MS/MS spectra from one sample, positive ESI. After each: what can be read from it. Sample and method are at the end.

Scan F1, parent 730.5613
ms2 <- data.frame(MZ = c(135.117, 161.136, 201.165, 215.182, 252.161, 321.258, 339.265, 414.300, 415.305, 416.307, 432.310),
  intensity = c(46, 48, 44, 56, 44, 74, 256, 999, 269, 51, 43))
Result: Likely formula C44H75NO7 ([M+H]+, ion C44H76NO7+). Class: Steroids and steroid derivatives. A better scan would help confirm this. It comes off at 525 s.
Peaks: 414.300: C26H40NO3+ | 321.258: C24H33+ | 252.161: C14H22NO3+ | 201.165: C15H21+ | 135.117: C10H15+
Ranked candidates for C44H75NO7 [M+H]+: CCCCCCC(O)CCCCCCCCCCC(=O)OC1CCC2(C)C(CCC3C2CC(=O)C2(C)C(C(C)CCC(=O)NCC(=O)O)CCC32)C1 (in silico): 0.18 | none of these: 0.82

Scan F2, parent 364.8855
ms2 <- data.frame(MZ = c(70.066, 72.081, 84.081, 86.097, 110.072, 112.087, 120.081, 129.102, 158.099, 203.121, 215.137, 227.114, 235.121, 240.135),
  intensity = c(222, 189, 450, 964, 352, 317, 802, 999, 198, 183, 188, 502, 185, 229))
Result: Fragments with one fitting formula: 120.081 C8H10N+, 112.087 C5H10N3+, 110.072 C5H8N3+, 86.097 C5H12N+, 84.081 C5H10N+. Possible markers: 120.081 (phenylalanine immonium), 110.072 (histidine immonium), 86.097 (leucine or isoleucine immonium). No formula scored well. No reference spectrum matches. It comes off at 184 s.

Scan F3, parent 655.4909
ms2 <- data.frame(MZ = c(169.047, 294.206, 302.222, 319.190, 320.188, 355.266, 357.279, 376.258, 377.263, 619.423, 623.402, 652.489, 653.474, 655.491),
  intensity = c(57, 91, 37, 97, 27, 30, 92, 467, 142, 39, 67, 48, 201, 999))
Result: Ion formula probably C39H68NaO6+. Another ion of the same compound would help confirm this. It comes off at 566 s.
Peaks: 655.491: C39H68NaO6+ precursor | 357.279: C24H37O2+ | 319.190: C19H27O4+ | 169.047: C6H10NaO4+

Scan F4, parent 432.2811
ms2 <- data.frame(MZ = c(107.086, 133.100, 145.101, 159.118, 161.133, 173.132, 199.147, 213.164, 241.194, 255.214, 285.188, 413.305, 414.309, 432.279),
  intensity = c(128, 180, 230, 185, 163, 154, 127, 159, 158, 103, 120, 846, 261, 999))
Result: Ion formula probably C18H42NO10+. The call may need more than this one scan. It comes off at 316 s.

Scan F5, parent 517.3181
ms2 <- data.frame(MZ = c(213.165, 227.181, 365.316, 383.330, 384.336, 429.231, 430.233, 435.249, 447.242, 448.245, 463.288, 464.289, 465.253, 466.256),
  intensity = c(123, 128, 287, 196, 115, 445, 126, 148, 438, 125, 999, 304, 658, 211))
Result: Likely formula C27H48O7S ([M+H]+, ion C27H49O7S+). It comes off at 328 s.

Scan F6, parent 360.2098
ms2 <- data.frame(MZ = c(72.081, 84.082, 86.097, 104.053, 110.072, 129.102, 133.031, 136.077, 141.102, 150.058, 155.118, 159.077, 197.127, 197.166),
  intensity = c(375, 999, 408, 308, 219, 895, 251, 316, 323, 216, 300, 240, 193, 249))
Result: Fragments with one fitting formula: 159.077 C6H11N2O3+, 155.118 C8H15N2O+, 141.102 C7H13N2O+, 129.102 C6H13N2O+, 86.097 C5H12N+, 72.081 C4H10N+. Possible markers: 86.097 (leucine or isoleucine immonium). No formula scored well. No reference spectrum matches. It comes off at 169 s.

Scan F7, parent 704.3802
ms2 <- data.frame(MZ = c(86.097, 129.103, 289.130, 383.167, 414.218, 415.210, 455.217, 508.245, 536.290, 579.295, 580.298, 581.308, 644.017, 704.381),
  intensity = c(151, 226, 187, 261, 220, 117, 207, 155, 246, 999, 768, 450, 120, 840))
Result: Fragments with one fitting formula: 86.097 C5H12N+. Possible markers: 86.097 (leucine or isoleucine immonium). No formula scored well. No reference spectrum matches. It comes off at 267 s.

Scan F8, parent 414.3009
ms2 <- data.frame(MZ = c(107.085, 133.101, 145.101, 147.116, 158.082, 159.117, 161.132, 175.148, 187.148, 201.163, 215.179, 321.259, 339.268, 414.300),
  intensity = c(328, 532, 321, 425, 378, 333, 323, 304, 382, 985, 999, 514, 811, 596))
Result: Ion formula C26H40NO3+; adduct and structure open. Class: Steroids and steroid derivatives. Possibly formed in the source. It comes off at 585 s.
Peaks: 414.300: C26H40NO3+ precursor | 339.268: C24H35O+ (C2H5NO2 lost) | 321.259: C24H33+ (C2H7NO3 lost) | 201.163: C15H21+ | 187.148: C14H19+ | 175.148: C13H19+ | 159.117: C12H15+ | 158.082: C7H12NO3+ | 147.116: C11H15+ | 145.101: C11H13+ | 133.101: C10H13+ | 107.085: C8H11+

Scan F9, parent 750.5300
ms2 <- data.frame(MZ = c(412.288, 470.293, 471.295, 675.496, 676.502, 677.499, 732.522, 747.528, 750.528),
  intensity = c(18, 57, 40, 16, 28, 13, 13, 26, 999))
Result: Ion formula C44H73NNaO7+; adduct and structure open. Another ion of the same compound would help confirm this. It comes off at 553 s.

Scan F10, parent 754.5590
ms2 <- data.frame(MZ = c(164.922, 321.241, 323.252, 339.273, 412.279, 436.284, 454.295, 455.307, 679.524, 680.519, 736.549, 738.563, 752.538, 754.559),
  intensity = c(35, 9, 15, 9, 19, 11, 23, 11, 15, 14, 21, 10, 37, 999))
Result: Ion formula probably C44H77NNaO7+. Another ion of the same compound would help confirm this. It comes off at 543 s.

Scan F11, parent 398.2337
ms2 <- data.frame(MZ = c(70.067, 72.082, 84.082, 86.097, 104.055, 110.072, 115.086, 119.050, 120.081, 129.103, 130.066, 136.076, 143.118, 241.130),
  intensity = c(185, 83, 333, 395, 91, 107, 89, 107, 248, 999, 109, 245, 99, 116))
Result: Fragments with one fitting formula: 143.118 C7H15N2O+, 136.076 C8H10NO+, 129.103 C6H13N2O+, 120.081 C8H10N+, 115.086 C5H11N2O+. Possible markers: 136.076 (tyrosine immonium), 120.081 (phenylalanine immonium). No formula scored well. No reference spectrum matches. It comes off at 177 s.

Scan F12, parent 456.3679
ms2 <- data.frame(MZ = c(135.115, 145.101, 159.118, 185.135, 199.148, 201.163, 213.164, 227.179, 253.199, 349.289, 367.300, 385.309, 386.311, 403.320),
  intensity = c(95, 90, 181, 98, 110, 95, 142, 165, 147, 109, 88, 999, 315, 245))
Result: Fragments with one fitting formula: 145.101 C11H13+. No formula scored well. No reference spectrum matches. It comes off at 307 s.

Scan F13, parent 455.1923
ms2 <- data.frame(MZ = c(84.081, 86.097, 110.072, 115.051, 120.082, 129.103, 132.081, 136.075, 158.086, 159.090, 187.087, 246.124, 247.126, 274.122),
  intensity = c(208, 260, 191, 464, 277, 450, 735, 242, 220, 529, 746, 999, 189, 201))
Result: Likely NC(CO)C(=O)NC(Cc1c[nH]c2ccccc12)C(=O)NC(Cc1ccc(O)cc1)C(=O)O or a close isomer (C23H26N4O6, [M+H]+). Class: Polypeptides. It comes off at 186 s.
Peaks: 274.122: C17H14N4+• | 246.124: C13H16N3O2+ | 187.087: C11H11N2O+ | 136.075: C6H8N4+• | 132.081: C9H10N+ | 129.103: C6H13N2O+ | 115.051: C4H7N2O2+ | 86.097: C5H12N+ | 84.081: C5H10N+
Ranked candidates for C23H26N4O6 [M+H]+: NC(CO)C(=O)NC(Cc1c[nH]c2ccccc12)C(=O)NC(Cc1ccc(O)cc1)C(=O)O: 0.74 | none of these: 0.26

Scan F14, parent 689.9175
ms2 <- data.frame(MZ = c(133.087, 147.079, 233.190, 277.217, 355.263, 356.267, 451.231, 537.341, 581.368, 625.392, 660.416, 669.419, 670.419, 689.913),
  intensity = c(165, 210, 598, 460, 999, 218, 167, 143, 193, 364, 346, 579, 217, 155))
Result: Fragments with one fitting formula: 133.087 C6H13O3+. Possible markers: 133.087 (polyethylene glycol unit). No formula scored well. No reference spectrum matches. It comes off at 535 s.

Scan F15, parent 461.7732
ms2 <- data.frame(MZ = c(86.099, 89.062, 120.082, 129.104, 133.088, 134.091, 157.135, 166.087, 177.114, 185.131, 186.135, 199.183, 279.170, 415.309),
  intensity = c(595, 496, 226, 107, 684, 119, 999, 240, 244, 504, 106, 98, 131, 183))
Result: Fragments with one fitting formula: 166.087 C9H12NO2+. No formula scored well. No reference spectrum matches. It comes off at 234 s.

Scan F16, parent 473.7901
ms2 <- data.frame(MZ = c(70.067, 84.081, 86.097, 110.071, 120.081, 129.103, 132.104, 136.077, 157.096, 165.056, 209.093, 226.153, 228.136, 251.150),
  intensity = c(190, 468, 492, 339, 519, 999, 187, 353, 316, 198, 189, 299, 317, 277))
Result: Fragments with one fitting formula: 120.081 C8H10N+, 110.071 C5H8N3+, 84.081 C5H10N+. Possible markers: 120.081 (phenylalanine immonium), 110.071 (histidine immonium), 84.081 (lysine or pipecolate immonium). No formula scored well. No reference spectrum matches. It comes off at 198 s.

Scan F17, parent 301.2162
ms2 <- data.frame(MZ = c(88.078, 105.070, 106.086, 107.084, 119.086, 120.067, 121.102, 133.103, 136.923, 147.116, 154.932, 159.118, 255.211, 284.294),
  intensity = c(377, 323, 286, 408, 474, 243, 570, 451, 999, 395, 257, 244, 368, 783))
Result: Ion formula C20H29O2+; adduct and structure open. It comes off at 351 s.

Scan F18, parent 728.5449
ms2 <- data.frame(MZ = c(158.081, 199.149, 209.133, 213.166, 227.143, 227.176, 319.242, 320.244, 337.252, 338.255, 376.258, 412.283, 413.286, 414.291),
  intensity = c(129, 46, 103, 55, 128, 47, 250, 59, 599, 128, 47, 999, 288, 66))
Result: Tentatively CCCCCC=CCC=CCCCCCCCC(=O)OC1CCC2(C)C(C1)CC(O)C1C2CC(O)C2(C)C(C(C)CCC(=O)NCC(=O)O)CCC12 or a related isomer (C44H73NO7, [M+H]+). Class: Steroids and steroid derivatives. It comes off at 552 s.
Peaks: 412.283: C23H40O6+• | 319.242: C24H31+ | 227.143: C16H19O+ | 209.133: C16H17+ | 199.149: C15H19+ | 158.081: C7H12NO3+
Ranked candidates for C44H73NO7 [M+H]+: CCCCCC=CCC=CCCCCCCCC(=O)OC1CCC2(C)C(C1)CC(O)C1C2CC(O)C2(C)C(C(C)CCC(=O)NCC(=O)O)CCC12: 0.64 | CCCCCCC(O)CC=CCCCCCCCC(=O)OC1CCC2(C)C(CCC3C2CC(=O)C2(C)C(C(C)CCC(=O)NCC(=O)O)CCC32)C1 (in silico): 0.03 | none of these: 0.33

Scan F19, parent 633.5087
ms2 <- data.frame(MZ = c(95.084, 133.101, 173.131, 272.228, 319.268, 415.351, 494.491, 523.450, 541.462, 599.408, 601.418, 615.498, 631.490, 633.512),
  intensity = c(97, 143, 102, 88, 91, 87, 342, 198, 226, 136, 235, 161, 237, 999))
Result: Ion formula probably C39H69O6+. It comes off at 564 s.

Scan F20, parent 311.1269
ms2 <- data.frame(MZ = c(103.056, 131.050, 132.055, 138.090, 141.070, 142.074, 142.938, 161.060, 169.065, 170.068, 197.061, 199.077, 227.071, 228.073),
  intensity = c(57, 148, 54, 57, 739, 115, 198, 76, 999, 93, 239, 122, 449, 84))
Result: Fragments with one fitting formula: 141.070 C11H9+. Tentative formulas, best first: C14H20ClN4O2+ (65% of fragment height). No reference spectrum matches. It comes off at 361 s.

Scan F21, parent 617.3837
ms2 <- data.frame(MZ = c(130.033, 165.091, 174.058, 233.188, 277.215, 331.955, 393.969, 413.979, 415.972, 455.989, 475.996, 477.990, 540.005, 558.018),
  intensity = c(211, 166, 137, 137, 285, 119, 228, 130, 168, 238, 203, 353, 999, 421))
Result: No formula scored well. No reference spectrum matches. It comes off at 442 s.

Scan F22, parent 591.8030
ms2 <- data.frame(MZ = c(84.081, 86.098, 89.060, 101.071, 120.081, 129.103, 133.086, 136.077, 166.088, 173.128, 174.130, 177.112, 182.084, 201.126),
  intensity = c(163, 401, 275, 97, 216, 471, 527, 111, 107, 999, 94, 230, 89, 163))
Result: Fragments with one fitting formula: 173.128 C8H17N2O2+, 133.086 C6H13O3+, 129.103 C6H13N2O+, 120.081 C8H10N+, 101.071 C4H9N2O+, 84.081 C5H10N+. Possible markers: 133.086 (polyethylene glycol unit), 120.081 (phenylalanine immonium), 84.081 (lysine or pipecolate immonium). No formula scored well. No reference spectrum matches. It comes off at 204 s.

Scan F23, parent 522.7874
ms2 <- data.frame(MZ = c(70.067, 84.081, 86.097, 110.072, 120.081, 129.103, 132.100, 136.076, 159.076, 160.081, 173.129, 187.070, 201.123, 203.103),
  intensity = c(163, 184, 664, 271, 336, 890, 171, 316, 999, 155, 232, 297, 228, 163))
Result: Fragments with one fitting formula: 173.129 C8H17N2O2+, 159.076 C6H11N2O3+, 136.076 C8H10NO+, 120.081 C8H10N+, 110.072 C5H8N3+, 84.081 C5H10N+. Possible markers: 136.076 (tyrosine immonium), 120.081 (phenylalanine immonium), 110.072 (histidine immonium). No formula scored well. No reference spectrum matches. It comes off at 203 s.

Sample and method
Organism or sample type: Homo sapiens
MS platform: maXis
Preparation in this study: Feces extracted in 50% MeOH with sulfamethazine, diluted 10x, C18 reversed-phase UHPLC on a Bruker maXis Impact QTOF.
Treatment: with buffer
Clinical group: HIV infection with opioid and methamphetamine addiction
Material: feces
Extract: 50% methanol
Method: C18 RP-UHPLC, Bruker maXis Impact
Title: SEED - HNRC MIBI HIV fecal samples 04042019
